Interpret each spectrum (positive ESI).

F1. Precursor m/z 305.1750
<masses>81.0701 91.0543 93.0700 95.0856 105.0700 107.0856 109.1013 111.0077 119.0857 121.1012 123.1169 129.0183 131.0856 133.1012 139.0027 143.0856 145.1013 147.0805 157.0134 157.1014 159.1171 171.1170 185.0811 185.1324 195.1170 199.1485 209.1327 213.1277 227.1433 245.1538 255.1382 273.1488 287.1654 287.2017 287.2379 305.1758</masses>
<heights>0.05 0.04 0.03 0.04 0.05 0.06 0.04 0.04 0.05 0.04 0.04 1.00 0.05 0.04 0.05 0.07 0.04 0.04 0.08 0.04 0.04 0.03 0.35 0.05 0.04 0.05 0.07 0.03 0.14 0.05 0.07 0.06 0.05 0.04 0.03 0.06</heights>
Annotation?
Composition C18H25O4+; not identified further. A better scan would help confirm this. RT = 9.7 min.
Fragment ions: 305.1758 precursor | 287.1654 C18H23O3+ | 273.1488 C17H21O3+ | 255.1382 C17H19O2+ | 245.1538 C16H21O2+ | 227.1433 C16H19O+ | 209.1327 C16H17+ | 199.1485 C15H19+ | 195.1170 C15H15+ | 185.1324 C14H17+ | 185.0811 C9H13O4+ | 157.1014 C12H13+ | 145.1013 C11H13+ | 143.0856 C11H11+ | 131.0856 C10H11+ | 129.0183 C5H5O4+ | 123.1169 C9H15+ | 119.0857 C9H11+ | 109.1013 C8H13+ | 107.0856 C8H11+ | 105.0700 C8H9+ | 95.0856 C7H11+ | 91.0543 C7H7+ | 81.0701 C6H9+

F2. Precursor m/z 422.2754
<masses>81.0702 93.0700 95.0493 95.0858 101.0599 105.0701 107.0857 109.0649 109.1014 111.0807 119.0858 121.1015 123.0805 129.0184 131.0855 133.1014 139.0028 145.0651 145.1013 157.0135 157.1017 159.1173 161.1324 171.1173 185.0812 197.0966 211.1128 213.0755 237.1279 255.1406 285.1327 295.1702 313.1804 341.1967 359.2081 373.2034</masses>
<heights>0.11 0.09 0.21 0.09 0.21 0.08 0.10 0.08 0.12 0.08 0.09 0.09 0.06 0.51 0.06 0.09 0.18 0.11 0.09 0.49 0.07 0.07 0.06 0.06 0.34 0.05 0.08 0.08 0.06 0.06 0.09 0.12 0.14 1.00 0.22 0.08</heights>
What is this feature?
Ion formula probably C20H40NO8+. RT = 9.7 min.
Fragment ions: 341.1967 C18H29O6+ | 213.0755 C10H13O5+ | 211.1128 C15H15O+ | 197.0966 C14H13O+ | 185.0812 C9H13O4+ | 171.1173 C13H15+ | 161.1324 C12H17+ | 159.1173 C12H15+ | 157.1017 C12H13+ | 157.0135 C6H5O5+ | 145.1013 C11H13+ | 145.0651 C10H9O+ | 133.1014 C10H13+ | 131.0855 C10H11+ | 129.0184 C5H5O4+ | 123.0805 C8H11O+ | 121.1015 C9H13+ | 119.0858 C9H11+ | 111.0807 C7H11O+ | 109.1014 C8H13+ | 109.0649 C7H9O+ | 107.0857 C8H11+ | 105.0701 C8H9+ | 101.0599 C5H9O2+ | 95.0858 C7H11+ | 95.0493 C6H7O+ | 93.0700 C7H9+ | 81.0702 C6H9+

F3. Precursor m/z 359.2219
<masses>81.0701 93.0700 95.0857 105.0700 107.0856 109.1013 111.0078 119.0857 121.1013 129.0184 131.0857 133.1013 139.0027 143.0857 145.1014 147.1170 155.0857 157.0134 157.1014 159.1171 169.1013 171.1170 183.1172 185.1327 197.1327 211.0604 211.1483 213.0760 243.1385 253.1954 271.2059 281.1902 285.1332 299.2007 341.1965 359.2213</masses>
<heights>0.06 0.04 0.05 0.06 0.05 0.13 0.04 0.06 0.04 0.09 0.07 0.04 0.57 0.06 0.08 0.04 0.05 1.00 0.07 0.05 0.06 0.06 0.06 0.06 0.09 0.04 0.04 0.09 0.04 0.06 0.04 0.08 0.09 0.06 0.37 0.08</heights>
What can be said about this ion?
Composition C22H31O4+; not identified further. Some main peaks are unassigned, so the spectrum may be mixed. RT = 9.8 min

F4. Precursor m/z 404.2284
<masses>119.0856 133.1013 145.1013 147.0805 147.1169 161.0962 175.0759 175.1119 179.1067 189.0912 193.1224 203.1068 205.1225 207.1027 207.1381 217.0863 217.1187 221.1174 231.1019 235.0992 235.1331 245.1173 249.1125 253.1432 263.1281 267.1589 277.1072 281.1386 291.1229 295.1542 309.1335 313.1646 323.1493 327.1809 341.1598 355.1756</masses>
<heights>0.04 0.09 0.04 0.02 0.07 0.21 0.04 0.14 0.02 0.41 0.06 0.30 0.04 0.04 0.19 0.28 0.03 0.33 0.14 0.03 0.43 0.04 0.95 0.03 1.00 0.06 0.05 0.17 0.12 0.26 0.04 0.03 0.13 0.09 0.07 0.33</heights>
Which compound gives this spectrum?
Likely formula C19H30O8 ([M+NH4]+, ion C19H34NO8+). RT = 9.8 min.
Fragment ions: 355.1756 C18H27O7+ | 341.1598 C17H25O7+ | 327.1809 C17H27O6+ | 323.1493 C17H23O6+ | 295.1542 C16H23O5+ | 291.1229 C16H19O5+ | 267.1589 C15H23O4+ | 221.1174 C13H17O3+ | 217.0863 C13H13O3+ | 207.1381 C13H19O2+ | 207.1027 C12H15O3+ | 203.1068 C13H15O2+ | 193.1224 C12H17O2+ | 189.0912 C12H13O2+ | 175.1119 C12H15O+ | 161.0962 C11H13O+ | 147.1169 C11H15+ | 145.1013 C11H13+ | 133.1013 C10H13+

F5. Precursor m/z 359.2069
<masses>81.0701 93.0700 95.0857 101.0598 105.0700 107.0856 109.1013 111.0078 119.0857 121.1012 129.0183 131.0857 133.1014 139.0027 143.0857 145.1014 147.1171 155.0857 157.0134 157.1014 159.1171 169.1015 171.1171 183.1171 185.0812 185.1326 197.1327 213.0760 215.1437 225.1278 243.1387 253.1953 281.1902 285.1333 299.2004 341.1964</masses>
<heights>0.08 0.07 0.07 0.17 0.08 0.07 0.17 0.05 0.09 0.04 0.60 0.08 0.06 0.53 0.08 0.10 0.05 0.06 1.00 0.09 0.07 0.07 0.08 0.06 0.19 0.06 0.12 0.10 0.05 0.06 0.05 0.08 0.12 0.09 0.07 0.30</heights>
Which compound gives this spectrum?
Likely formula C18H30O7 ([M+H]+, ion C18H31O7+). Class: Carboxylic acids and derivatives. RT = 9.8 min.
Fragment ions: 341.1964 C18H29O6+ | 285.1333 C14H21O6+ | 243.1387 C16H19O2+ | 225.1278 C16H17O+ | 215.1437 C15H19O+ | 213.0760 C10H13O5+ | 197.1327 C15H17+ | 185.1326 C14H17+ | 185.0812 C9H13O4+ | 183.1171 C14H15+ | 171.1171 C13H15+ | 169.1015 C13H13+ | 159.1171 C12H15+ | 157.1014 C12H13+ | 157.0134 C6H5O5+ | 155.0857 C12H11+ | 147.1171 C11H15+ | 145.1014 C11H13+ | 143.0857 C11H11+ | 133.1014 C10H13+ | 131.0857 C10H11+ | 129.0183 C5H5O4+ | 121.1012 C9H13+ | 119.0857 C9H11+ | 111.0078 C5H3O3+ | 109.1013 C8H13+ | 107.0856 C8H11+ | 105.0700 C8H9+ | 101.0598 C5H9O2+ | 95.0857 C7H11+ | 93.0700 C7H9+ | 81.0701 C6H9+

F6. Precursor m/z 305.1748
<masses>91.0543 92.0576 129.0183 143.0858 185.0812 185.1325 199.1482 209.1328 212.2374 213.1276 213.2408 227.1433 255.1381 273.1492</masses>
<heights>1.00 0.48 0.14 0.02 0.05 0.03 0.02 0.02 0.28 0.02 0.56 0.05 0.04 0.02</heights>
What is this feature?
Ion formula probably C18H25O4+. RT = 9.8 min

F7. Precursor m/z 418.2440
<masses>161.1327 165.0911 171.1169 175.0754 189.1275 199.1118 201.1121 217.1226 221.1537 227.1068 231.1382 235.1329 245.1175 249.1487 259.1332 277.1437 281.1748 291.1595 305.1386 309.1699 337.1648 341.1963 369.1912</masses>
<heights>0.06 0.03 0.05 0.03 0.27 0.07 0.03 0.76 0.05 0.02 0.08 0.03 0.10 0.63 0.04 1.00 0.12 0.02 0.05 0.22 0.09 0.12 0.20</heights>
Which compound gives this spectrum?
Likely formula C20H32O8 ([M+NH4]+, ion C20H36NO8+). RT = 10.0 min.
Fragment ions: 369.1912 C19H29O7+ | 341.1963 C18H29O6+ | 337.1648 C18H25O6+ | 309.1699 C17H25O5+ | 305.1386 C17H21O5+ | 281.1748 C16H25O4+ | 221.1537 C14H21O2+ | 217.1226 C14H17O2+ | 199.1118 C14H15O+ | 189.1275 C13H17O+ | 171.1169 C13H15+ | 161.1327 C12H17+

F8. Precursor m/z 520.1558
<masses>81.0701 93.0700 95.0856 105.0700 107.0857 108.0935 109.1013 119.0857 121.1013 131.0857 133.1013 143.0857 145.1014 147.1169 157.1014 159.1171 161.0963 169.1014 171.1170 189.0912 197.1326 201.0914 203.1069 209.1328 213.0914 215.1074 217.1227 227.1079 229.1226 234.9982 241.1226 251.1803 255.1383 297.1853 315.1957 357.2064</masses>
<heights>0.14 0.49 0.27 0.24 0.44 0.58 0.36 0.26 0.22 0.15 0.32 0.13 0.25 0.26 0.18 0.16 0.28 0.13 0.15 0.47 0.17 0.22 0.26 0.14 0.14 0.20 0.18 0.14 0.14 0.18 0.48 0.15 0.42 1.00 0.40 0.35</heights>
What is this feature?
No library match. Tentative formulas, best first: C19H32NNaO12P+ 0.11. Fragments with one fitting formula: 171.1170 C13H15+, 169.1014 C13H13+, 159.1171 C12H15+, 157.1014 C12H13+, 147.1169 C11H15+, 145.1014 C11H13+, 143.0857 C11H11+, 133.1013 C10H13+, 131.0857 C10H11+, 121.1013 C9H13+, 119.0857 C9H11+, 109.1013 C8H13+, 107.0857 C8H11+, 105.0700 C8H9+, 95.0856 C7H11+, 93.0700 C7H9+, 81.0701 C6H9+. RT = 10.0 min

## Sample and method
Source given for the study: environmental samples
MS platform: Q Exactive
Study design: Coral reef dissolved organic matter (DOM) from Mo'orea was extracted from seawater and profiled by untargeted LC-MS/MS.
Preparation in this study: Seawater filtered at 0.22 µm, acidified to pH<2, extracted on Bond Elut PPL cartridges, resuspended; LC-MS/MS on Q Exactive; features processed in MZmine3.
Setting: coral reef, Mo'orea
Method: Q Exactive LC-MS/MS, PPL extract
Material: seawater DOM (PPL extract)
Dataset: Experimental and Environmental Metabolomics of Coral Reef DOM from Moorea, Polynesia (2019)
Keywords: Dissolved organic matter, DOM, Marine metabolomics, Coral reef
